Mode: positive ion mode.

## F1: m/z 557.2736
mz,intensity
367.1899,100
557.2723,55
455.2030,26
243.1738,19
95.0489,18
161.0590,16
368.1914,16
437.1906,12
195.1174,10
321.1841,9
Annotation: The ion is C31H41O9+. This scan alone may not settle the call. Estimated probability 0.95. tR 402 s.
Peak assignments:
- 95.0489 C6H7O+
- 161.0590 C10H9O2+
- 195.1174 C15H15+
- 243.1738 C17H23O+
- 321.1841 C22H25O2+
- 367.1899 C23H27O4+
- 437.1906 C26H29O6+
- 455.2030 C26H31O7+
- 557.2723 C31H41O9+ precursor

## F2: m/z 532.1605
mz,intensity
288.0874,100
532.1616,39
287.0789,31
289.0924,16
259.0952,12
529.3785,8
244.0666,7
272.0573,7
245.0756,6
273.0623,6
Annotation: Ion formula probably C29H26NO9+. Likely class: Quinolines and derivatives. Estimated probability 0.63. tR 384 s.
Peak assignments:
- 244.0666 C6H14NO9+
- 259.0952 C15H15O4+
- 288.0874 C15H14NO5+
- 532.1616 C29H26NO9+ precursor
Candidates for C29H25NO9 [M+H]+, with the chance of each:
- COc1cc(O)c2c(=O)c3ccc(O)c(OC4c5c(ccc6ccc(=O)oc56)OC(C)(C)C4O)c3n(C)c2c1, p=0.14
- COc1cc(O)c2c(=O)c3ccc(OC)c(OC4c5c(ccc6ccc(=O)oc56)OC(C)(C)C4O)c3[nH]c2c1, p=0.10
- other, p=0.76

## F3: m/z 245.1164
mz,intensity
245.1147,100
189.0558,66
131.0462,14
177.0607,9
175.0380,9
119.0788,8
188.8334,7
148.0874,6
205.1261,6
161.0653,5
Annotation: The ion is C15H17O3+. tR 413 s.

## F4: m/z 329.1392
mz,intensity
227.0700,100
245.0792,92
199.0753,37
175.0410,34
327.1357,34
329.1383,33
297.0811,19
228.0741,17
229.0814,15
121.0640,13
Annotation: Ion C19H21O5+, likely [M+H]+ of C19H20O5; structure open. Estimated probability 0.84. tR 395 s.
Peak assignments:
- 121.0640 C8H9O+
- 199.0753 C13H11O2+
- 227.0700 C14H11O3+
- 245.0792 C14H13O4+ (C5H8O lost)
- 329.1383 C19H21O5+ precursor
Candidates, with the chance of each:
- C=C(C)C1OC1c1c(OCC2OC2(C)C)ccc2ccc(=O)oc12 as [M+H]+, p=0.10
- CC(C)CC(=O)OC1c2c(ccc3ccc(=O)oc23)OC(C)(C)C1O as [M+H-H2O]+, p=0.05
- CC(C)CC(=O)OCC1(C)C=Cc2c(ccc3ccc(=O)oc23)O1 as [M+H]+, p=0.04
- other, p=0.81

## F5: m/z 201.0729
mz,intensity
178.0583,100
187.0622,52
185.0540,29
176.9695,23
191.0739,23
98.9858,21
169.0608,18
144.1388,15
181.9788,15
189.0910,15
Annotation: Not annotated. tR 401 s.

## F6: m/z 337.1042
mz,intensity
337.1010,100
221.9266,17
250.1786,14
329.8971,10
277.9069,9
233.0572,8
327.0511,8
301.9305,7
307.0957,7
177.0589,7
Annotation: Unknown. tR 391 s.

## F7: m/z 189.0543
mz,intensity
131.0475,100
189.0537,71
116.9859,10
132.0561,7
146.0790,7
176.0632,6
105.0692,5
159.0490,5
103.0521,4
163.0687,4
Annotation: Ion formula probably C11H9O3+. This scan alone may not settle the call. Estimated probability 0.81. tR 380 s.
Peak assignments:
- 105.0692 C8H9+ (C3O3 lost)
- 131.0475 C9H7O+ (C2H2O2 lost)
- 189.0537 C11H9O3+ precursor

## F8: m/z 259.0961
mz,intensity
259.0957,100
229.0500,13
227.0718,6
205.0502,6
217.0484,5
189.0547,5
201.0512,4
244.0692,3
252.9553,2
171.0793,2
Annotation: Ion C15H15O4+, likely [M+H]+ of C15H14O4; structure open. This scan alone may not settle the call. Estimated probability 0.71. tR 412 s.
Peak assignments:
- 171.0793 C12H11O+ (C3H4O3 lost)
- 189.0547 C11H9O3+ (C4H6O lost)
- 205.0502 C11H9O4+ (C4H6 lost)
- 217.0484 C12H9O4+ (C3H6 lost)
- 229.0500 C13H9O4+ (C2H6 lost)
- 259.0957 C15H15O4+ precursor
Candidates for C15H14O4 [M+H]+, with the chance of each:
- Ptaeroxylin, CC1=CCc2c(cc3oc(C)cc(=O)c3c2O)OC1, p=0.17
- other, p=0.83

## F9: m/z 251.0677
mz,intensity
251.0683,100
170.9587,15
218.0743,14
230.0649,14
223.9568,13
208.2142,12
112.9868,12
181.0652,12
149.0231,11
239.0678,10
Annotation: The ion is C14H12NaO3+. This ion alone may not settle the call. tR 391 s.

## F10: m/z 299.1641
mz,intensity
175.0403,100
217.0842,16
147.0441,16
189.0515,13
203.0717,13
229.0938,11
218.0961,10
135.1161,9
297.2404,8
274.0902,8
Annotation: The ion is C19H23O3+. tR 417 s.

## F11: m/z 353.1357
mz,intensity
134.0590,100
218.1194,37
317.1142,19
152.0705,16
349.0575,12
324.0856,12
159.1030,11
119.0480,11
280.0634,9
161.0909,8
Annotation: Ion formula probably C21H21O5+. This scan alone may not settle the call. Some main peaks are unassigned, so the spectrum may be mixed. tR 425 s.

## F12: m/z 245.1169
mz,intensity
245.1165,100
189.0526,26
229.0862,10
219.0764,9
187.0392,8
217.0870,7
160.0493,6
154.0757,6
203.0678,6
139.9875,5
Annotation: The ion is C15H17O3+. tR 410 s.

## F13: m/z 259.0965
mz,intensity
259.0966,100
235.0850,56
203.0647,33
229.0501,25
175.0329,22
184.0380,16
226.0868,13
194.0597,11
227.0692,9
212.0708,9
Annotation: Ion C15H15O4+, likely [M+H]+ of C15H14O4; structure open. Some main peaks are unassigned, so the spectrum may be mixed. tR 423 s.

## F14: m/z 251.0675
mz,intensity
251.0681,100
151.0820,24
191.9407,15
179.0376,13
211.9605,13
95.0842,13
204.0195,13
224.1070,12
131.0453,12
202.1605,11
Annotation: The ion is C14H12NaO3+. This ion alone may not settle the call. tR 410 s.

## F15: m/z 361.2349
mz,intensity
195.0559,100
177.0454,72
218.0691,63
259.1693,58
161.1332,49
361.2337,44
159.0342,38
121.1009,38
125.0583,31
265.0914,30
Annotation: Ion formula probably C20H34NaO4+. This scan alone may not settle the call. Some main peaks are unassigned, so the spectrum may be mixed. tR 403 s.

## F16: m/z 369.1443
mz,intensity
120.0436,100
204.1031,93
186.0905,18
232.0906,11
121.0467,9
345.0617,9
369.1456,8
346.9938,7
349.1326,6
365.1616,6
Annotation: Ion C20H21N2O5+, likely [M+H]+ of C20H20N2O5; structure open. Estimated probability 0.80. tR 384 s.
Peak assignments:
- 120.0436 C7H6NO+
- 186.0905 C12H12NO+
- 204.1031 C12H14NO2+
- 369.1456 C20H21N2O5+ precursor
Candidates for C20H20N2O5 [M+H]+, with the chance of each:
- CC(C)C(C(=O)Nc1ccc(C(=O)O)cc1)N1C(=O)COc2ccccc21, p=0.15
- other, p=0.85

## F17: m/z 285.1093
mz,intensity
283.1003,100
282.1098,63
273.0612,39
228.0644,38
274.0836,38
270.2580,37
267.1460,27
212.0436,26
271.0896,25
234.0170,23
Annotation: Ion formula probably C15H18NaO4+. This scan alone may not settle the call. Some main peaks are unassigned, so the spectrum may be mixed. tR 400 s.

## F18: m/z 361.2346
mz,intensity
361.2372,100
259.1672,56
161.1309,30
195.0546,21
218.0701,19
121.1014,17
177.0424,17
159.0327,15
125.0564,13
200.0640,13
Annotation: Ion C20H34NaO4+, likely [M+Na]+ of C20H34O4; structure open. tR 401 s.

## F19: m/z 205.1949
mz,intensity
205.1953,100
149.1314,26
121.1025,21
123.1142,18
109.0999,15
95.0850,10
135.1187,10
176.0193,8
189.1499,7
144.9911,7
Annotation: The ion is C15H25+. tR 425 s.

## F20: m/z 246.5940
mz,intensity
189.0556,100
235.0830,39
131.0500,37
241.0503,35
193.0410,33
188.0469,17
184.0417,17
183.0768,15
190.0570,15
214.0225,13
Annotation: Unassigned. tR 423 s.

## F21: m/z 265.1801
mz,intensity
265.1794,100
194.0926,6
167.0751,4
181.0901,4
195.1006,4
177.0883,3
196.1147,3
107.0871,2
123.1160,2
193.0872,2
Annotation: Ion formula probably C16H25O3+. tR 424 s.

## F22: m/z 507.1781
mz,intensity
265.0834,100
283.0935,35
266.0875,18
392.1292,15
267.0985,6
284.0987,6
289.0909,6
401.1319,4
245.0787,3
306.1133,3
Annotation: Ion formula probably C30H28NaO6+. Estimated probability 0.64. tR 386 s.
Peak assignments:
- 401.1319 C23H22NaO5+

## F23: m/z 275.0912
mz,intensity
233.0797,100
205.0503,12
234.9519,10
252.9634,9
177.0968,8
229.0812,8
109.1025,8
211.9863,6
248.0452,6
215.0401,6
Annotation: Ion formula probably C15H15O5+. Estimated probability 0.68. tR 387 s.
Peak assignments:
- 205.0503 C11H9O4+ (C4H6O lost)
- 233.0797 C13H13O4+ (C2H2O lost)

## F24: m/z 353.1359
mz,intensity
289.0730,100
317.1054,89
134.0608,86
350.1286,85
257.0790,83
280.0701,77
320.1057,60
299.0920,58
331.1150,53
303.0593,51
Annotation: Ion formula probably C21H21O5+. This scan alone may not settle the call. Some main peaks are unassigned, so the spectrum may be mixed. tR 423 s.

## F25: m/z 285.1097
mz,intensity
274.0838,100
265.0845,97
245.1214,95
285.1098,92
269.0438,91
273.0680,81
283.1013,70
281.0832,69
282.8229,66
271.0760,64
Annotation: Ion formula probably C15H18NaO4+. This scan alone may not settle the call. Some main peaks are unassigned, so the spectrum may be mixed. tR 398 s.

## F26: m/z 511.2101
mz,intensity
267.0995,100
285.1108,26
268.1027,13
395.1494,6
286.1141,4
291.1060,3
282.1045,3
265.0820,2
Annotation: Ion formula probably C30H32NaO6+. Estimated probability 0.67. tR 398 s.
Peak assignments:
- 395.1494 C23H23O6+

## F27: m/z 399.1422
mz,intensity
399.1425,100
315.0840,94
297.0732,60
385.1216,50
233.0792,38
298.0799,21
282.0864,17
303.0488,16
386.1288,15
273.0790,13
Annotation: Ion C20H24NaO7+, likely [M+Na]+ of C20H24O7; structure open. Estimated probability 0.82. tR 387 s.
Peak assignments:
- 385.1216 C19H22NaO7+ (CH2 lost)
- 399.1425 C20H24NaO7+ precursor

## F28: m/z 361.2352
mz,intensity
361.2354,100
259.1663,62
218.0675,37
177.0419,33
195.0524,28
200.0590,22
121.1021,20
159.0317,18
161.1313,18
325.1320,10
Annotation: Ion C20H34NaO4+, likely [M+Na]+ of C20H34O4; structure open. tR 402 s.

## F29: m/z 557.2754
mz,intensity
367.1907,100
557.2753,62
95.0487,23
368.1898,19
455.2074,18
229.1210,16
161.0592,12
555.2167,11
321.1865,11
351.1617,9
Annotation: Ion C31H41O9+, likely [M+H]+ of C31H40O9; structure open. Estimated probability 0.80. tR 403 s.
Peak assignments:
- 95.0487 C6H7O+
- 161.0592 C10H9O2+
- 229.1210 C15H17O2+
- 321.1865 C22H25O2+
- 351.1617 C15H27O9+
- 367.1907 C23H27O4+
- 455.2074 C26H31O7+
- 557.2753 C31H41O9+ precursor
Candidates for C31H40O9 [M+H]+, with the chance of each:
- CC(C)CC(=O)OC1CC2C(C)(C)OC3CC(=O)OCC32C2CCC3(C)C(c4ccoc4)OC(=O)C4OC43C12C (in silico), p=0.14
- CC(=O)OC1CC2C(C)(C)C(=O)C3OC(C)(C)OC3C2(C)C2CCC3(C)C(c4ccoc4)OC(=O)C4OC43C12C, p=0.03
- other, p=0.83

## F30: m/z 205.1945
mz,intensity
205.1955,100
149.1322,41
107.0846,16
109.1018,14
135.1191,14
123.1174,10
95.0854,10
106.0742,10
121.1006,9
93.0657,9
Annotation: The ion is C15H25+. tR 426 s.

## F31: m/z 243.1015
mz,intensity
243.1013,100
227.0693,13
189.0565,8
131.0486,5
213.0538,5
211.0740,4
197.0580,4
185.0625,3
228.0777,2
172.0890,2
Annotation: Ion C15H15O3+, likely [M+H]+ of C15H14O3; structure open. Estimated probability 0.73. tR 384 s.
Peak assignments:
- 131.0486 C9H7O+
- 197.0580 C13H9O2+ (C2H6O lost)
- 211.0740 C14H11O2+ (CH4O lost)
- 213.0538 C13H9O3+ (C2H6 lost)
- 227.0693 C14H11O3+ (CH4 lost)
- 243.1013 C15H15O3+ precursor
Candidates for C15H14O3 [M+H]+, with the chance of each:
- Citrubuntin, C=C(C)C=Cc1cc2ccc(=O)oc2cc1OC, p=0.19
- other, p=0.81

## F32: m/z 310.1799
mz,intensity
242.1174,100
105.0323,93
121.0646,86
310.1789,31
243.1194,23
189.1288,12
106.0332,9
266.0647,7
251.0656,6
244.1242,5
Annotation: Ion formula probably C20H24NO2+. This scan alone may not settle the call. Estimated probability 0.79. tR 393 s.
Peak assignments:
- 105.0323 C7H5O+
- 121.0646 C8H9O+
- 242.1174 C15H16NO2+ (C5H8 lost)
- 310.1789 C20H24NO2+ precursor

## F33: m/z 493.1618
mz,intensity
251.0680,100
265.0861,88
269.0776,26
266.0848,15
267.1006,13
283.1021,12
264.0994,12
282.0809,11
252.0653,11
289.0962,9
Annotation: Ion C29H26NaO6+, likely [M+Na]+ of C29H26O6; structure open. This scan alone may not settle the call. Estimated probability 0.77. tR 388 s.
Peak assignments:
- 265.0861 C17H13O3+

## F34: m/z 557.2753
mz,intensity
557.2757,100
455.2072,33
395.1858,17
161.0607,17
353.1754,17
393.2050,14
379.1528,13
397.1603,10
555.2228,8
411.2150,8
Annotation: Neutral losses: C6H10O4 to 411.2150. tR 416 s.

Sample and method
Organism or sample type: Citrus sinensis
Acquired on: maXis 4G
Preparation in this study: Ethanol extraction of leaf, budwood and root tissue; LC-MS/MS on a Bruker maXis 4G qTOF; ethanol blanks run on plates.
Strain: Hamlin scion
Extract: ethanol
Material: Roots
Title: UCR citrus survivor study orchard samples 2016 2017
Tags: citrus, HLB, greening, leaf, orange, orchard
